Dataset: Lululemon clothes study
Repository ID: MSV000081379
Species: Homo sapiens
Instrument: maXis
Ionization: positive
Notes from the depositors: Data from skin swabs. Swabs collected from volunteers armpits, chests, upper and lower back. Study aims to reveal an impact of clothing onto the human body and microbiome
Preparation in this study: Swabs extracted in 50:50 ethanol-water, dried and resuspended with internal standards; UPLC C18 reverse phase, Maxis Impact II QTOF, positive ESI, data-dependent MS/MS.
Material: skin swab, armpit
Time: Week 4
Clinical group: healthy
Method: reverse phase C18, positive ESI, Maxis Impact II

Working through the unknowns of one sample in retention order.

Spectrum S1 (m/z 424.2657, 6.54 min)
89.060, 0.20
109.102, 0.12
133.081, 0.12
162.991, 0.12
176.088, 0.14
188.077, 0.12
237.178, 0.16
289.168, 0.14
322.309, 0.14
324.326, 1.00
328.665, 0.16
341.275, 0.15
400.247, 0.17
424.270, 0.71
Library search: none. No confident formula. By mass alone: 109.102 C8H13+, 89.060 C4H9O2+.

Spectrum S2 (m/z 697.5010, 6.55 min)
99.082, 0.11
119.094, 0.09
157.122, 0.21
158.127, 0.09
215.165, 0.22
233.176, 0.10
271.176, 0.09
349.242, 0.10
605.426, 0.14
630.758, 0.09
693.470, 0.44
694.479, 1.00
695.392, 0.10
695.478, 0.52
Tentative composition C36H73O12+. This scan alone may not settle the call.

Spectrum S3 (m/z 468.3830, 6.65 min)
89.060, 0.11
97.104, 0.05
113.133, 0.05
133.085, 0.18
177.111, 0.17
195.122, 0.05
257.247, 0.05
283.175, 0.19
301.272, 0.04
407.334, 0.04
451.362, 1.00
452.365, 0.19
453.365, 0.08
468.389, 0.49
Tentatively Hexaethylene glycol monododecyl ether, CCCCCCCCCCCCOCCOCCOCCOCCOCCOCCO or a related isomer (C24H50O7, [M+NH4]+). Class: Organooxygen compounds. Confidence 0.68.
Assigned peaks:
- m/z 113.133 C8H17+
- m/z 195.122 C8H19O5+
- m/z 257.247 C16H33O2+
- m/z 283.175 C12H27O7+
- m/z 407.334 C22H47O6+
- m/z 451.362 C24H51O7+
- m/z 468.389 precursor
Ranked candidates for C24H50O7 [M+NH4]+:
- Hexaethylene glycol monododecyl ether, CCCCCCCCCCCCOCCOCCOCCOCCOCCOCCO, p=68%
- not listed, p=32%

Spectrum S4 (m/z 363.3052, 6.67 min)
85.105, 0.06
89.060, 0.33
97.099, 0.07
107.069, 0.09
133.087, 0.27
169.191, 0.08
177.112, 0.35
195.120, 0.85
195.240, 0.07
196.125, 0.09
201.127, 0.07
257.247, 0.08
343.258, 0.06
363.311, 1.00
Likely formula C20H42O5 ([M+H]+, ion C20H43O5+). Class: Organooxygen compounds. Confidence 0.93.
Assigned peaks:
- m/z 107.069 C4H11O3+
- m/z 257.247 C16H33O2+
- m/z 363.311 precursor
Ranked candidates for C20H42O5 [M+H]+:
- 3,6,9,12-Tetraoxatetracosan-1-ol, CCCCCCCCCCCCOCCOCCOCCOCCO, p=30%
- 2-[2-[2-[2-(9-methylundecoxy)ethoxy]ethoxy]ethoxy]ethanol, CCC(C)CCCCCCCCOCCOCCOCCOCCO, p=3%
- not listed, p=67%

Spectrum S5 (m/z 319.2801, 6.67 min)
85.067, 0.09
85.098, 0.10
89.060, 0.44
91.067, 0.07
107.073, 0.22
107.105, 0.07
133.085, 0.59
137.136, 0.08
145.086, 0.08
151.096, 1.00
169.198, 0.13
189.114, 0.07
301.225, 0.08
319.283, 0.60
Likely formula C18H38O4 ([M+H]+, ion C18H39O4+). This scan alone may not settle the call. Confidence 0.88.
Assigned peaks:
- m/z 145.086 C7H13O3+
- m/z 151.096 C6H15O4+
- m/z 319.283 precursor
Ranked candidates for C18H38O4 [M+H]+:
- Triethylene Glycol Monododecyl Ether, CCCCCCCCCCCCOCCOCCOCCO, p=13%
- not listed, p=87%

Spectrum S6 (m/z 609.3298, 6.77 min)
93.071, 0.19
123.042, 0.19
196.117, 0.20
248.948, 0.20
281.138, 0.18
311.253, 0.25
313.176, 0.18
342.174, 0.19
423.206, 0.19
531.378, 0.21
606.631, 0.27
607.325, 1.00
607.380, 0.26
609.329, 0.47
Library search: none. No confident formula. By mass alone: 93.071 C7H9+.

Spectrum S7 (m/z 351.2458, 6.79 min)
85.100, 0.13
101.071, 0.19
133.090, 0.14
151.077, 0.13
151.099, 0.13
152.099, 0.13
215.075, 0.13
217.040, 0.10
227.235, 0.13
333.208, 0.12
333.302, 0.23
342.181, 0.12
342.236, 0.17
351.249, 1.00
Ion formula C19H36NaO4+; adduct and structure open. Another ion of the same compound would help confirm this.

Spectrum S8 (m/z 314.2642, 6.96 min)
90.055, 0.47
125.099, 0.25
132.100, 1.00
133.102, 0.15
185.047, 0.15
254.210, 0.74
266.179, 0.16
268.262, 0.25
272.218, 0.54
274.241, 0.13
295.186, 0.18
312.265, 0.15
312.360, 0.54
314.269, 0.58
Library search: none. No confident formula. Mass differences fit C3H6 to 272.218. By mass alone: 90.055 C3H8NO2+.

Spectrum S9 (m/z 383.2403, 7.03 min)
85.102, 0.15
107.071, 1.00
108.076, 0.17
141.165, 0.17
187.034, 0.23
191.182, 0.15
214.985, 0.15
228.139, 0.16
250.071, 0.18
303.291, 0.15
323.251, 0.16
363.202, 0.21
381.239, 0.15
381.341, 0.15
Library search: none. No confident formula. By mass alone: 141.165 C10H21+, 85.102 C6H13+.

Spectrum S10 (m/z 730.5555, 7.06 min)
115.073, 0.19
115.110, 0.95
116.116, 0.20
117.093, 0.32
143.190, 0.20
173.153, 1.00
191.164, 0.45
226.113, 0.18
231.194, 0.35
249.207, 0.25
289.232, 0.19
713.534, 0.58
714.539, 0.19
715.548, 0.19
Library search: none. No confident formula. Mass differences fit NH3 to 713.534.

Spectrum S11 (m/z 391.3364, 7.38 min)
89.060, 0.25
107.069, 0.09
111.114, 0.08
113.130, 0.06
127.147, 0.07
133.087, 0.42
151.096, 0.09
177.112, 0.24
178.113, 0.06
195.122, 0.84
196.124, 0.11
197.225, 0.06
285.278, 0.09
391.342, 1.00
Likely formula C22H46O5 ([M+H]+, ion C22H47O5+). Confidence 0.72.
Assigned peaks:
- m/z 107.069 C4H11O3+
- m/z 127.147 C9H19+
- m/z 151.096 C6H15O4+
- m/z 195.122 C8H19O5+
- m/z 197.225 C14H29+
- m/z 285.278 C18H37O2+
- m/z 391.342 precursor
Ranked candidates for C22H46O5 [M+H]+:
- 2-[2-[2-(2-tetradecoxyethoxy)ethoxy]ethoxy]ethanol, CCCCCCCCCCCCCCOCCOCCOCCOCCO, p=30%
- not listed, p=70%

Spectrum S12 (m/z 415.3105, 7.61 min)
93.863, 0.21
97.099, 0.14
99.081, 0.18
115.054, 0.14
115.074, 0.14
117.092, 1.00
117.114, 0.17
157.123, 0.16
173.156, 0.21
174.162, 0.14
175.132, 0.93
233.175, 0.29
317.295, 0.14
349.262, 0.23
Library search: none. No confident formula. By mass alone: 174.162 C8H20N3O+, 117.114 C4H13N4+.

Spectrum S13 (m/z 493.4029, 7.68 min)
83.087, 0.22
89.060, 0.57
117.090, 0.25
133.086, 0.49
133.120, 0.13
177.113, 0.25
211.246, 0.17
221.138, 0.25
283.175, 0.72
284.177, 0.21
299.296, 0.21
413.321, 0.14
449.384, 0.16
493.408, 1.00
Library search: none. No confident formula. By mass alone: 89.060 C4H9O2+, 83.087 C6H11+.

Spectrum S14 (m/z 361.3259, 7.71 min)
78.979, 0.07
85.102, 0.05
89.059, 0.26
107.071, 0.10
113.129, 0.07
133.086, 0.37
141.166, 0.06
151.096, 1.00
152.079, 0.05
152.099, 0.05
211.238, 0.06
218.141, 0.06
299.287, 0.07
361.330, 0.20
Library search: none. No confident formula. By mass alone: 89.059 C4H9O2+, 85.102 C6H13+.

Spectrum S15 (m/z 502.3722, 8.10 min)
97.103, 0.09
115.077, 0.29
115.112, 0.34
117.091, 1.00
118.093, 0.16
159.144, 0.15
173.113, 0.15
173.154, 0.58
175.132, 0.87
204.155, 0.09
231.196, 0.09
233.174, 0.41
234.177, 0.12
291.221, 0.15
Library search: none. No confident formula. By mass alone: 115.077 C6H11O2+, 97.103 C7H13+.

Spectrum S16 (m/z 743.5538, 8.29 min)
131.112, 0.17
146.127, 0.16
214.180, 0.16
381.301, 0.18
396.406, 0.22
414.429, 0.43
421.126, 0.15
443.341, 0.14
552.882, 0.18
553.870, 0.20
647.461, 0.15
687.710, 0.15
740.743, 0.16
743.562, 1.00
Tentative composition C42H80O8P+. This scan alone may not settle the call.

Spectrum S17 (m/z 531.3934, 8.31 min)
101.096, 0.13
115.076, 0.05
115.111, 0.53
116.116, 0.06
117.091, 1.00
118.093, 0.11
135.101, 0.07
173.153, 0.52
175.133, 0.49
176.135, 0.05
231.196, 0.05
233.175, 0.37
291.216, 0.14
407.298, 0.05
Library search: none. Candidate ion formulas, none certain: C29H55O8+, score 0.13. By mass alone: 135.101 C6H15O3+.

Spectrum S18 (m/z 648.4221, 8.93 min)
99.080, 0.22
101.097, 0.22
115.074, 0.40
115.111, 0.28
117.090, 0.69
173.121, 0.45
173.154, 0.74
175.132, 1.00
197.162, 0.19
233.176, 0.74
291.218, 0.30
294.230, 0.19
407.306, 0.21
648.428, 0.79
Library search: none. Candidate ion formulas, none certain: C40H58NO6+, score 0.11.

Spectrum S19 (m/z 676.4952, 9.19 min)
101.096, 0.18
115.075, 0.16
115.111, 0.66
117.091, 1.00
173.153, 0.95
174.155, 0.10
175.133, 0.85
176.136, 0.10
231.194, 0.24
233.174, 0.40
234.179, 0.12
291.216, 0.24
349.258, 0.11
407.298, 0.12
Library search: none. Candidate ion formulas, none certain: C36H71NO8P+, score 0.22; C43H66NO5+, score 0.18.

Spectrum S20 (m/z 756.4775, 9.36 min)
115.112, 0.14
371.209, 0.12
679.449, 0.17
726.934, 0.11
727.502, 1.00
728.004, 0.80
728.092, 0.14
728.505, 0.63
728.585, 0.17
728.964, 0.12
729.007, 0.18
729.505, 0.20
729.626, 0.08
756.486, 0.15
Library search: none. No confident formula.
